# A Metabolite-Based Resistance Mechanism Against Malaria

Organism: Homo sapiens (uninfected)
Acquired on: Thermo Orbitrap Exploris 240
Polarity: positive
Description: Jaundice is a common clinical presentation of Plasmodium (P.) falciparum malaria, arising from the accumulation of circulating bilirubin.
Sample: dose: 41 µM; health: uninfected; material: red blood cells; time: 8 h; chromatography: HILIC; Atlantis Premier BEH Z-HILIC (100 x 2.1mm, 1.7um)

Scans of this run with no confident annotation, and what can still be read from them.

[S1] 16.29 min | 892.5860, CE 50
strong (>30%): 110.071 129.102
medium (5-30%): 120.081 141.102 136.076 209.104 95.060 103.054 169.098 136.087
Fragments with one fitting formula: 141.102 C7H13N2O+, 136.076 C8H10NO+, 129.102 C6H13N2O+, 120.081 C8H10N+, 110.071 C5H8N3+, 103.054 C8H7+, 95.060 C5H7N2+. Often a marker: 120.081 (phenylalanine immonium), 110.071 (histidine immonium); isomers are possible. The spectrum may be mixed.

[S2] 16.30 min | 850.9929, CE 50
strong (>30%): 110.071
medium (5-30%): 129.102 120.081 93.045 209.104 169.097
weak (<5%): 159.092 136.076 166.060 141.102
Fragments with one fitting formula: 169.097 C8H13N2O2+, 129.102 C6H13N2O+, 120.081 C8H10N+, 110.071 C5H8N3+, 93.045 C5H5N2+. Often a marker: 120.081 (phenylalanine immonium), 110.071 (histidine immonium); isomers are possible.

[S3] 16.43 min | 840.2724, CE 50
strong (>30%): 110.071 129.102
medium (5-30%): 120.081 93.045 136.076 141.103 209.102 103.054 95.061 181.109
Fragments with one fitting formula: 141.103 C7H13N2O+, 136.076 C8H10NO+, 129.102 C6H13N2O+, 120.081 C8H10N+, 110.071 C5H8N3+, 103.054 C8H7+, 95.061 C5H7N2+, 93.045 C5H5N2+. Often a marker: 120.081 (phenylalanine immonium), 110.071 (histidine immonium); isomers are possible. The spectrum may be mixed.

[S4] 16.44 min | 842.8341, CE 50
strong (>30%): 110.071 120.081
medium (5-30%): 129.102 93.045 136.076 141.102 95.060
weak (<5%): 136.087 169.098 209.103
Fragments with one fitting formula: 141.102 C7H13N2O+, 136.076 C8H10NO+, 129.102 C6H13N2O+, 120.081 C8H10N+, 110.071 C5H8N3+, 95.060 C5H7N2+, 93.045 C5H5N2+. Often a marker: 120.081 (phenylalanine immonium), 110.071 (histidine immonium); isomers are possible. The spectrum may be mixed.

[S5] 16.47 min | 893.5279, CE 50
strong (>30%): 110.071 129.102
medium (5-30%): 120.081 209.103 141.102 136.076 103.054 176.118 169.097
Fragments with one fitting formula: 169.097 C8H13N2O2+, 141.102 C7H13N2O+, 136.076 C8H10NO+, 129.102 C6H13N2O+, 120.081 C8H10N+, 110.071 C5H8N3+, 103.054 C8H7+. Often a marker: 120.081 (phenylalanine immonium), 110.071 (histidine immonium); isomers are possible. The spectrum may be mixed.

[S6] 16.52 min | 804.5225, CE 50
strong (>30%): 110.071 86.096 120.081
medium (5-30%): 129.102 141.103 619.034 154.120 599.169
Fragments with one fitting formula: 129.102 C6H13N2O+, 120.081 C8H10N+, 110.071 C5H8N3+, 86.096 C5H12N+. Often a marker: 120.081 (phenylalanine immonium), 110.071 (histidine immonium), 86.096 (leucine or isoleucine immonium); isomers are possible. The spectrum may be mixed.

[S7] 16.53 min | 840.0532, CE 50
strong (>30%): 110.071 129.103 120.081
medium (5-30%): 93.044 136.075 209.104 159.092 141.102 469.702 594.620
Fragments with one fitting formula: 141.102 C7H13N2O+, 136.075 C8H10NO+, 129.103 C6H13N2O+, 120.081 C8H10N+, 110.071 C5H8N3+, 93.044 C5H5N2+. Often a marker: 120.081 (phenylalanine immonium), 110.071 (histidine immonium); isomers are possible. The spectrum may be mixed.

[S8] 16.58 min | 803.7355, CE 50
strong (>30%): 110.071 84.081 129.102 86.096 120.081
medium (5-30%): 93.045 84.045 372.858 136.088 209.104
Fragments with one fitting formula: 129.102 C6H13N2O+, 110.071 C5H8N3+, 93.045 C5H5N2+, 86.096 C5H12N+, 84.081 C5H10N+, 84.045 C4H6NO+. Often a marker: 110.071 (histidine immonium), 86.096 (leucine or isoleucine immonium), 84.081 (lysine or pipecolate immonium); isomers are possible.
